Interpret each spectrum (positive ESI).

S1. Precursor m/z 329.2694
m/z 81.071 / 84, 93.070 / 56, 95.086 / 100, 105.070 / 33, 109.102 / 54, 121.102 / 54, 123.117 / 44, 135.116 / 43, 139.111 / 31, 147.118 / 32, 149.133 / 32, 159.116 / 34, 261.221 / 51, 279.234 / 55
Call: C19H37O4+; most likely C19H36O4 as [M+H]+. No structure assigned. A better scan would help confirm this. Observed at 6.5 min.
Annotated peaks: 81.071 = C6H9+ | 93.070 = C7H9+ | 95.086 = C7H11+ | 105.070 = C8H9+ | 109.102 = C8H13+ | 121.102 = C9H13+ | 123.117 = C9H15+ | 135.116 = C10H15+ | 139.111 = C9H15O+ | 147.118 = C11H15+ | 149.133 = C11H17+ | 159.116 = C12H15+ | 261.221 = C18H29O+ | 279.234 = C18H31O2+

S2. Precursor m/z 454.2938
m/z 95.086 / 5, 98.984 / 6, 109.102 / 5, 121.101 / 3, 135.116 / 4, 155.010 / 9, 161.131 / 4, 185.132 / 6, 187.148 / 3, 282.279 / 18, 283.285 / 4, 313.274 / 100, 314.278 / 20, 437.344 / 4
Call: Likely the lipid LPE 16:0 (C21H44NO7P, [M+H]+). Observed at 6.5 min.
Annotated peaks: 95.086 = C7H11+ | 98.984 = H4O4P+ | 109.102 = C8H13+ | 155.010 = C3H8O5P+ | 185.132 = C14H17+ | 282.279 = C18H36NO+ | 313.274 = C19H37O3+

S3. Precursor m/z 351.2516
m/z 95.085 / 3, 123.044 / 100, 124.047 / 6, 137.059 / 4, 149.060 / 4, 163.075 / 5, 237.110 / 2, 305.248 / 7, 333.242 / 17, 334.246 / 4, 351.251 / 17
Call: Tentative composition C21H35O4+. A better scan would help confirm this. Observed at 6.5 min.
Annotated peaks: 123.044 = C7H7O2+ | 137.059 = C8H9O2+ | 163.075 = C10H11O2+ | 305.248 = C20H33O2+ | 333.242 = C21H33O3+ | 351.251 = precursor

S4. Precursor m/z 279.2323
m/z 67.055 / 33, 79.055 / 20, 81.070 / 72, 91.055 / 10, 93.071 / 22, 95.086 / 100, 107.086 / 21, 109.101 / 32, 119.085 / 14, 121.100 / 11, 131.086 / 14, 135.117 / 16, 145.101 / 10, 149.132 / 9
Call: Likely the lipid FA 18:3 (C18H30O2, [M+H]+). Observed at 6.6 min.
Annotated peaks: 67.055 = C5H7+ | 79.055 = C6H7+ | 81.070 = C6H9+ | 91.055 = C7H7+ | 93.071 = C7H9+ | 95.086 = C7H11+ | 107.086 = C8H11+ | 109.101 = C8H13+ | 119.085 = C9H11+ | 121.100 = C9H13+ | 131.086 = C10H11+ | 135.117 = C10H15+ | 145.101 = C11H13+ | 149.132 = C11H17+

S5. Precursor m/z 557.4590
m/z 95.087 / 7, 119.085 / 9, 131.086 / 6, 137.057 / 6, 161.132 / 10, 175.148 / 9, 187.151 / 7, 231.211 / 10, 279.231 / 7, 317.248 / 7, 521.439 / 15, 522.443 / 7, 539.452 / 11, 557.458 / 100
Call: Tentative composition C36H61O4+. Observed at 6.6 min.
Annotated peaks: 95.087 = C7H11+ | 119.085 = C9H11+ | 131.086 = C10H11+ | 161.132 = C12H17+ | 175.148 = C13H19+ | 231.211 = C17H27+ | 279.231 = C18H31O2+ | 317.248 = C21H33O2+ | 521.439 = C36H57O2+ | 539.452 = C36H59O3+ | 557.458 = precursor

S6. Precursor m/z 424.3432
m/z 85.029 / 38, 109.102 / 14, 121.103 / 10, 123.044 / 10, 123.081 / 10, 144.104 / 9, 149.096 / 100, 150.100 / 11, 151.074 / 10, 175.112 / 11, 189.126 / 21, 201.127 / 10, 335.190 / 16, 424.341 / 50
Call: Likely the lipid CAR 18:2 (C25H46NO4, [M]+). A better scan would help confirm this. Observed at 6.6 min.
Annotated peaks: 85.029 = C4H5O2+ | 109.102 = C8H13+ | 121.103 = C9H13+ | 123.044 = C7H7O2+ | 123.081 = C8H11O+ | 144.104 = C7H14NO2+ | 149.096 = C10H13O+ | 151.074 = C9H11O2+ | 175.112 = C12H15O+ | 189.126 = C13H17O+ | 201.127 = C14H17O+ | 424.341 = precursor

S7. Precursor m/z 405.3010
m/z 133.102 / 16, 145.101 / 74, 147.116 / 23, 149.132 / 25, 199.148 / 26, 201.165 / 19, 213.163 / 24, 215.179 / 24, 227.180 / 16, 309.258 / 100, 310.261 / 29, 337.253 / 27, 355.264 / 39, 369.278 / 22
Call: Tentatively methyl (3alpha)-3-hydroxy-12-oxocholan-24-oate, COC(=O)CCC(C)C1CCC2C3CCC4CC(O)CCC4(C)C3CC(=O)C12C or a related isomer (C25H40O4, [M+H]+). A better scan would help confirm this. Observed at 6.7 min.
Chance of each structure for C25H40O4 [M+H]+: methyl (3alpha)-3-hydroxy-12-oxocholan-24-oate, COC(=O)CCC(C)C1CCC2C3CCC4CC(O)CCC4(C)C3CC(=O)C12C: 0.38 | COC(=O)CCC(C)C1CCC2C3CCC4CCCCC4(C)C3C(O)C(=O)C12C: 0.06 | 7b-Hydroxy-3-oxo-5b-cholan-24-oate, COC(=O)CCC(C)C1CCC2C3C(O)CC4CC(=O)CCC4(C)C3CCC12C: 0.05 | COC1CCC2(C)C(CCC3C2CC(=O)C2(C)C(C(C)CCC(=O)O)CCC32)C1: 0.04 | something else: 0.47
Annotated peaks: 133.102 = C10H13+ | 145.101 = C11H13+ | 147.116 = C11H15+ | 149.132 = C11H17+ | 199.148 = C15H19+ | 201.165 = C15H21+ | 213.163 = C16H21+ | 215.179 = C16H23+ | 227.180 = C17H23+ | 309.258 = C23H33+ | 337.253 = C24H33O+ | 355.264 = C24H35O2+ | 369.278 = C25H37O2+

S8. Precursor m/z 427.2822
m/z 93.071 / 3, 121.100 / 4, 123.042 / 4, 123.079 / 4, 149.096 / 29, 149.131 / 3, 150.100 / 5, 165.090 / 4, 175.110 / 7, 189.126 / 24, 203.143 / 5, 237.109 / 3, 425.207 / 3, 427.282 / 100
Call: Tentatively methyl (3alpha)-3-hydroxy-12-oxocholan-24-oate, COC(=O)CCC(C)C1CCC2C3CCC4CC(O)CCC4(C)C3CC(=O)C12C or a related isomer (C25H40O4, [M+Na]+). This ion alone may not settle the call. Observed at 6.7 min.
Annotated peaks: 93.071 = C7H9+ | 123.042 = C5H8NaO2+ | 237.109 = C11H18NaO4+ | 427.282 = precursor

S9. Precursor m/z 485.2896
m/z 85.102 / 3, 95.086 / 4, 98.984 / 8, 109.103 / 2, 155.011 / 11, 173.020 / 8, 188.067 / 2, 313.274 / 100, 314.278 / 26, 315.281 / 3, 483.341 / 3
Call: Tentatively the lipid LPG 16:0 (C22H45O9P, [M+H]+). A better scan would help confirm this. Observed at 6.7 min.
Annotated peaks: 95.086 = C7H11+ | 98.984 = H4O4P+ | 155.011 = C3H8O5P+ | 173.020 = C3H10O6P+ | 313.274 = C19H37O3+

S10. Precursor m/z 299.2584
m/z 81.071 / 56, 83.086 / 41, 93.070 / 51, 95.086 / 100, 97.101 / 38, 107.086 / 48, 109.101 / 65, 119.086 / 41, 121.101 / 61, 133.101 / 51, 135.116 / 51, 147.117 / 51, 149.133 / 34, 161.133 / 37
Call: Tentatively the lipid FA 18:1;O (C18H34O3, [M+H]+). Observed at 6.7 min.
Annotated peaks: 81.071 = C6H9+ | 83.086 = C6H11+ | 93.070 = C7H9+ | 95.086 = C7H11+ | 97.101 = C7H13+ | 107.086 = C8H11+ | 109.101 = C8H13+ | 119.086 = C9H11+ | 121.101 = C9H13+ | 133.101 = C10H13+ | 135.116 = C10H15+ | 147.117 = C11H15+ | 149.133 = C11H17+ | 161.133 = C12H17+

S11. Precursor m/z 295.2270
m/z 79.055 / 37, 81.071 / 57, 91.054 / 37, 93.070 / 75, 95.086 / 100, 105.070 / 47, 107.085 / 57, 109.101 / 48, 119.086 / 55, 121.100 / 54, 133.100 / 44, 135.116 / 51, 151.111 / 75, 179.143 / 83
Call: C18H31O3+; most likely C18H30O3 as [M+H]+. No structure assigned. Observed at 6.8 min.
Annotated peaks: 79.055 = C6H7+ | 81.071 = C6H9+ | 91.054 = C7H7+ | 93.070 = C7H9+ | 95.086 = C7H11+ | 105.070 = C8H9+ | 107.085 = C8H11+ | 109.101 = C8H13+ | 119.086 = C9H11+ | 121.100 = C9H13+ | 133.100 = C10H13+ | 135.116 = C10H15+ | 151.111 = C10H15O+ | 179.143 = C12H19O+

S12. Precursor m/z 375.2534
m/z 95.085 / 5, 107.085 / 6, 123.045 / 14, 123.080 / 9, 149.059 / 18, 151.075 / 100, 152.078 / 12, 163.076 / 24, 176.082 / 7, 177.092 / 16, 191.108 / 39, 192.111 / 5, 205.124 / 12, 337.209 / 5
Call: [M+H]+ of C23H34O4; best candidate, uncertain: CC(=CCCC1(C)CCc2cc(O)c(C)c(C)c2O1)CCCC(C)C(=O)O. Observed at 6.8 min.
Chance of each structure for C23H34O4 [M+H]+: CC(=CCCC1(C)CCc2cc(O)c(C)c(C)c2O1)CCCC(C)C(=O)O: 0.57 | something else: 0.43
Annotated peaks: 95.085 = C7H11+ | 107.085 = C8H11+ | 123.045 = C7H7O2+ | 123.080 = C8H11O+ | 149.059 = C9H9O2+ | 151.075 = C9H11O2+ | 163.076 = C10H11O2+ | 177.092 = C11H13O2+ | 191.108 = C12H15O2+ | 205.124 = C13H17O2+

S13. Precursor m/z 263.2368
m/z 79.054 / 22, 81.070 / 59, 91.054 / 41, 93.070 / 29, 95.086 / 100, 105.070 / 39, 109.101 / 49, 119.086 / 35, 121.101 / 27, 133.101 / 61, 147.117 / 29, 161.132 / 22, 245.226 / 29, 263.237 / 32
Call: Ion formula C18H31O+; adduct and structure open. Class: Fatty Acyls. Observed at 6.8 min.
Annotated peaks: 79.054 = C6H7+ | 81.070 = C6H9+ | 91.054 = C7H7+ | 93.070 = C7H9+ | 95.086 = C7H11+ | 105.070 = C8H9+ | 109.101 = C8H13+ | 119.086 = C9H11+ | 121.101 = C9H13+ | 133.101 = C10H13+ | 147.117 = C11H15+ | 161.132 = C12H17+ | 245.226 = C18H29+ | 263.237 = precursor

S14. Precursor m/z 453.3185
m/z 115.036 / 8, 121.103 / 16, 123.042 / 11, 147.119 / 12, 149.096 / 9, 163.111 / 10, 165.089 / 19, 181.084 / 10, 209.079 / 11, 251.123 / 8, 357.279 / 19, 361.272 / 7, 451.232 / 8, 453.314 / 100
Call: Tentative composition C24H46NaO6+. A better scan would help confirm this. Observed at 6.9 min.
Chance of each structure for C24H46O6 [M+Na]+: Sorbitan stearate, CCCCCCCCCCCCCCCCCC(=O)OCC(O)C1OCC(O)C1O: 0.20 | something else: 0.80
Annotated peaks: 115.036 = C3H8NaO3+ | 121.103 = C9H13+ | 123.042 = C5H8NaO2+ | 147.119 = C11H15+ | 149.096 = C10H13O+ | 165.089 = C8H14NaO2+ | 209.079 = C9H14NaO4+ | 251.123 = C12H20NaO4+

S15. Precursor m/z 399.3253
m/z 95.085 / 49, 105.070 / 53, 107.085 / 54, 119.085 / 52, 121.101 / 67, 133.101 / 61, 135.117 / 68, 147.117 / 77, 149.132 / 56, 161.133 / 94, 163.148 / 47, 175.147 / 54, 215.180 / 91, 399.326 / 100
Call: Tentative composition C27H43O2+. Observed at 6.9 min.
Annotated peaks: 95.085 = C7H11+ | 105.070 = C8H9+ | 107.085 = C8H11+ | 119.085 = C9H11+ | 121.101 = C9H13+ | 133.101 = C10H13+ | 135.117 = C10H15+ | 147.117 = C11H15+ | 149.132 = C11H17+ | 161.133 = C12H17+ | 163.148 = C12H19+ | 175.147 = C13H19+ | 215.180 = C16H23+ | 399.326 = precursor

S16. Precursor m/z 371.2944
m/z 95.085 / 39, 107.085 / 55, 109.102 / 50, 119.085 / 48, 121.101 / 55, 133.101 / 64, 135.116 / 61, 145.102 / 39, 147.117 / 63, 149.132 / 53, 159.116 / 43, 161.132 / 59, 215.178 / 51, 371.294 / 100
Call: Tentative composition C25H39O2+. A better scan would help confirm this. Observed at 6.9 min.
Chance of each structure for C25H40O3 [M+H-H2O]+: COC(=O)CCC(C)C1CCC2C3CCC4C=CCCC4(C)C3CC(O)C12C: 0.09 | BIDD:PXR0105, COC(=O)CCC(C)C1CCC2C3CCC4CC(=O)CCC4(C)C3CCC12C: 0.04 | something else: 0.87
Annotated peaks: 95.085 = C7H11+ | 107.085 = C8H11+ | 109.102 = C8H13+ | 119.085 = C9H11+ | 121.101 = C9H13+ | 133.101 = C10H13+ | 135.116 = C10H15+ | 145.102 = C11H13+ | 147.117 = C11H15+ | 149.132 = C11H17+ | 159.116 = C12H15+ | 161.132 = C12H17+ | 215.178 = C16H23+ | 371.294 = precursor

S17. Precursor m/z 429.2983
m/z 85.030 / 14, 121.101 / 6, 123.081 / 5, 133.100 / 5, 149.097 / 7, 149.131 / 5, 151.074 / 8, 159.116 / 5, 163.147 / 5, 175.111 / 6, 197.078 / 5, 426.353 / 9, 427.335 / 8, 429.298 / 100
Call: Tentatively Methyl Deoxycholate, COC(=O)CCC(C)C1CCC2C3CCC4CC(O)CCC4(C)C3CC(O)C12C or a related isomer (C25H42O4, [M+Na]+). This ion alone may not settle the call. Observed at 7.0 min.
Annotated peaks: 85.030 = C4H5O2+ | 121.101 = C9H13+ | 123.081 = C8H11O+ | 149.097 = C10H13O+ | 197.078 = C8H14NaO4+ | 429.298 = precursor

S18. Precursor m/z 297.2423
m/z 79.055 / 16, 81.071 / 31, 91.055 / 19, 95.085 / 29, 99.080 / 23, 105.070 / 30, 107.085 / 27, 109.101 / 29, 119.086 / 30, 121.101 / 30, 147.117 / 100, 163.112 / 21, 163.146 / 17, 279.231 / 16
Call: Tentative composition C18H33O3+. A better scan would help confirm this. Observed at 7.0 min.
Annotated peaks: 79.055 = C6H7+ | 81.071 = C6H9+ | 91.055 = C7H7+ | 95.085 = C7H11+ | 99.080 = C6H11O+ | 105.070 = C8H9+ | 107.085 = C8H11+ | 109.101 = C8H13+ | 119.086 = C9H11+ | 121.101 = C9H13+ | 147.117 = C11H15+ | 163.112 = C11H15O+ | 279.231 = C18H31O2+

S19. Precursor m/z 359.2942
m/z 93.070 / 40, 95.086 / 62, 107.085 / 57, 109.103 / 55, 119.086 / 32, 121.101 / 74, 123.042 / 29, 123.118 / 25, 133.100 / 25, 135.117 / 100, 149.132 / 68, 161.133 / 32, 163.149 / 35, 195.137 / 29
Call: [M+H-H2O]+ of C24H40O3; best candidate, uncertain: Lithocholic acid, CC(CCC(=O)O)C1CCC2C3CCC4CC(O)CCC4(C)C3CCC12C. Observed at 7.0 min.
Chance of each structure for C24H40O3 [M+H-H2O]+: Lithocholic acid, CC(CCC(=O)O)C1CCC2C3CCC4CC(O)CCC4(C)C3CCC12C: 0.58 | CC(CCC(=O)O)C1CCC2C3CCC4CCCC(O)C4(C)C3CCC12C: 0.04 | 7alpha-Hydroxy-5beta-cholan-24-oic Acid, CC(CCC(=O)O)C1CCC2C3C(O)CC4CCCCC4(C)C3CCC12C: 0.03 | something else: 0.35
Annotated peaks: 93.070 = C7H9+ | 95.086 = C7H11+ | 107.085 = C8H11+ | 109.103 = C8H13+ | 119.086 = C9H11+ | 121.101 = C9H13+ | 123.042 = C7H7O2+ | 123.118 = C9H15+ | 133.100 = C10H13+ | 135.117 = C10H15+ | 149.132 = C11H17+ | 161.133 = C12H17+ | 163.149 = C12H19+ | 195.137 = C12H19O2+

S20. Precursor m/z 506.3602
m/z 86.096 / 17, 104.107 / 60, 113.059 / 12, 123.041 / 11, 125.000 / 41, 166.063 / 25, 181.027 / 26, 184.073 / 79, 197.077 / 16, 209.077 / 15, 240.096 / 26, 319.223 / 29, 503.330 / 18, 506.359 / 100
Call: Tentatively the lipid LPC O-18:2 (C26H52NO6P, [M+H]+). Observed at 7.0 min.
Annotated peaks: 86.096 = C5H12N+ | 104.107 = C5H14NO+ | 113.059 = C6H9O2+ | 125.000 = C2H6O4P+ | 166.063 = C5H13NO3P+ | 184.073 = C5H15NO4P+ | 506.359 = precursor

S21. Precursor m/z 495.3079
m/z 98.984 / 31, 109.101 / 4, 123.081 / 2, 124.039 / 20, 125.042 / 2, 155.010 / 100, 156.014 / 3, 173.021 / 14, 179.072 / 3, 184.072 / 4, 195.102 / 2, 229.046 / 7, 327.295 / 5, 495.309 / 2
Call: Tentatively the lipid LPG O-18:2 (C24H47O8P, [M+H]+). Observed at 7.0 min.
Annotated peaks: 98.984 = H4O4P+ | 109.101 = C8H13+ | 155.010 = C3H8O5P+ | 173.021 = C3H10O6P+ | 229.046 = C6H14O7P+ | 495.309 = precursor

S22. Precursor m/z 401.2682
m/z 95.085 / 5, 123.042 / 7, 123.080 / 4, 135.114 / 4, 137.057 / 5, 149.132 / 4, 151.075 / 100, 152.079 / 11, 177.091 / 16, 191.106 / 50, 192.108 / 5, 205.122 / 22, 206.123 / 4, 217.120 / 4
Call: [M+H]+ of C25H36O4; best candidate, uncertain: 11'-carboxy-gamma-tocotrienol, CC(=CCCC1(C)CCc2cc(O)c(C)c(C)c2O1)CCC=C(C)CCC(=O)O. Class: Prenol lipids. Observed at 7.1 min.
Chance of each structure for C25H36O4 [M+H]+: 11'-carboxy-gamma-tocotrienol, CC(=CCCC1(C)CCc2cc(O)c(C)c(C)c2O1)CCC=C(C)CCC(=O)O: 0.56 | something else: 0.44
Annotated peaks: 95.085 = C7H11+ | 149.132 = C11H17+ | 151.075 = C9H11O2+ | 177.091 = C11H13O2+ | 191.106 = C12H15O2+ | 205.122 = C13H17O2+

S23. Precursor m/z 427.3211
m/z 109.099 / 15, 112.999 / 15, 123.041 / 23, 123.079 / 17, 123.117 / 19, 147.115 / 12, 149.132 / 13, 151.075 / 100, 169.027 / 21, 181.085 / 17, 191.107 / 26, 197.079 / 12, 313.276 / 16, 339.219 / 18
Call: Tentative composition C28H43O3+. Observed at 7.2 min.
Annotated peaks: 123.079 = C8H11O+ | 123.117 = C9H15+ | 147.115 = C11H15+ | 149.132 = C11H17+ | 151.075 = C9H11O2+ | 181.085 = C10H13O3+ | 191.107 = C12H15O2+ | 313.276 = C19H37O3+

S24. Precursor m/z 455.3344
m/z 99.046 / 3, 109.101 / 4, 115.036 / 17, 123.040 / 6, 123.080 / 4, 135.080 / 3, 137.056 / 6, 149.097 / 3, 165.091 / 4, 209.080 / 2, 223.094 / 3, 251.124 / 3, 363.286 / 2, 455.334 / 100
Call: Tentative composition C24H48NaO6+. Observed at 7.3 min.
Chance of each structure for C24H48O6 [M+Na]+: 3-(2,3-Dihydroxypropoxy)-2-hydroxypropyl stearate, CCCCCCCCCCCCCCCCCC(=O)OCC(O)COCC(O)CO: 0.30 | something else: 0.70
Annotated peaks: 99.046 = C5H7O2+ | 115.036 = C3H8NaO3+ | 123.040 = C5H8NaO2+ | 135.080 = C9H11O+ | 137.056 = C6H10NaO2+ | 149.097 = C10H13O+ | 455.334 = precursor

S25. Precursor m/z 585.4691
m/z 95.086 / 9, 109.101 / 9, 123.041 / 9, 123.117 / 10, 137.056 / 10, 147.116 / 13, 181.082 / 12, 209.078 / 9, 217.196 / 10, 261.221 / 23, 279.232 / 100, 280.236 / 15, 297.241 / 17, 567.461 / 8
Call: Tentative composition C34H65O7+. Observed at 7.4 min.
Annotated peaks: 95.086 = C7H11+ | 109.101 = C8H13+ | 123.117 = C9H15+ | 147.116 = C11H15+ | 217.196 = C16H25+ | 261.221 = C18H29O+ | 279.232 = C18H31O2+ | 297.241 = C18H33O3+ | 567.461 = C34H63O6+

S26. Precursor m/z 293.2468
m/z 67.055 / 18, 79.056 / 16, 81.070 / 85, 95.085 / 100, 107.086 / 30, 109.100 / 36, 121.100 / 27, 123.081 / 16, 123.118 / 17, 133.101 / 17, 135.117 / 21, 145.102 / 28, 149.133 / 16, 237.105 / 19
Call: Tentatively the lipid FA 18:3 methyl ester (C19H32O2, [M+H]+). Observed at 7.5 min.
Annotated peaks: 67.055 = C5H7+ | 79.056 = C6H7+ | 81.070 = C6H9+ | 95.085 = C7H11+ | 107.086 = C8H11+ | 109.100 = C8H13+ | 121.100 = C9H13+ | 123.081 = C8H11O+ | 123.118 = C9H15+ | 133.101 = C10H13+ | 135.117 = C10H15+ | 145.102 = C11H13+ | 149.133 = C11H17+

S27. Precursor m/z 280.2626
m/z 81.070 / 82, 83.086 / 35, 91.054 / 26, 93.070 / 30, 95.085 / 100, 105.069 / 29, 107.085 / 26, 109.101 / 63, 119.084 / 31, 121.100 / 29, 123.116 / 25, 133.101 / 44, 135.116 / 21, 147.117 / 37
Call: Likely the lipid FA 18:2 amide (C18H33NO, [M+H]+). Observed at 7.5 min.
Annotated peaks: 81.070 = C6H9+ | 83.086 = C6H11+ | 91.054 = C7H7+ | 93.070 = C7H9+ | 95.085 = C7H11+ | 105.069 = C8H9+ | 107.085 = C8H11+ | 109.101 = C8H13+ | 119.084 = C9H11+ | 121.100 = C9H13+ | 123.116 = C9H15+ | 133.101 = C10H13+ | 135.116 = C10H15+ | 147.117 = C11H15+

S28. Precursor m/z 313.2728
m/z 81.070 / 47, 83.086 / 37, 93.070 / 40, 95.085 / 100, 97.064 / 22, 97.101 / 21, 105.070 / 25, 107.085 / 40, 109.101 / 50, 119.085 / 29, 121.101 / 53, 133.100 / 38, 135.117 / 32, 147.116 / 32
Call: C19H37O3+; most likely C19H36O3 as [M+H]+. No structure assigned. Observed at 7.6 min.
Annotated peaks: 81.070 = C6H9+ | 83.086 = C6H11+ | 93.070 = C7H9+ | 95.085 = C7H11+ | 97.064 = C6H9O+ | 97.101 = C7H13+ | 105.070 = C8H9+ | 107.085 = C8H11+ | 109.101 = C8H13+ | 119.085 = C9H11+ | 121.101 = C9H13+ | 133.100 = C10H13+ | 135.117 = C10H15+ | 147.116 = C11H15+

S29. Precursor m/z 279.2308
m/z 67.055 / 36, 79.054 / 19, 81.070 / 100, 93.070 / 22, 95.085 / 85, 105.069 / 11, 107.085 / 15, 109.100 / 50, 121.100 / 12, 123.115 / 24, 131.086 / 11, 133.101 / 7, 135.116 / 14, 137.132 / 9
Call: Likely the lipid FA 18:3 (C18H30O2, [M+H]+). Observed at 7.6 min.
Annotated peaks: 67.055 = C5H7+ | 79.054 = C6H7+ | 81.070 = C6H9+ | 93.070 = C7H9+ | 95.085 = C7H11+ | 105.069 = C8H9+ | 107.085 = C8H11+ | 109.100 = C8H13+ | 121.100 = C9H13+ | 131.086 = C10H11+ | 133.101 = C10H13+ | 135.116 = C10H15+ | 137.132 = C10H17+

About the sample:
Organism: Mus musculus
Mass spectrometer: maXis
Preparation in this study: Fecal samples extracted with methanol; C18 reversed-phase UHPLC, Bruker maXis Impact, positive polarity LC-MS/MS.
Material: feces
Method: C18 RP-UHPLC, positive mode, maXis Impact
Extract: methanol
Dataset: SEED Mouse Fecal
Keywords: mouse, fecal, SEED
MassIVE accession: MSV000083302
